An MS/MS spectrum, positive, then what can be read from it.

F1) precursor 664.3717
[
    529.280[252] = C30H41O8+
    509.289[157]
    427.248[154] = C26H35O5+
    409.237[346] = C26H33O4+
    313.178[205] = C20H25O3+
    296.173[88]
    295.169[999] = C20H23O2+
    277.158[389] = C20H21O+
    267.172[204]
    259.147[124] = C20H19+
    250.168[61]
    249.163[432] = C19H21+
    239.141[77]
    237.127[107] = C17H17O+
    235.147[84] = C18H19+
    227.143[111] = C16H19O+
    211.111[114] = C15H15O+
    209.132[82] = C16H17+
    187.075[145] = C12H11O2+
    171.116[120] = C13H15+
    97.064[113] = C6H9O+
    83.049[182] = C5H7O+
]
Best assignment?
Ion formula probably C35H54NO11+. RT = 6.8 min

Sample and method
Source given for the study: eudicotyledons
Acquired on: Maxis II q-TOF
Study design: Untargeted LC-MS/MS profiling of various Euphorbia species and plant parts (stems, trunks, pools) with QC and solvent blank runs. The design compares species, with no intervention.
Preparation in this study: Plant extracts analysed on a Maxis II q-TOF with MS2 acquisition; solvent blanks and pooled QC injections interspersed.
Dataset: Various plant parts
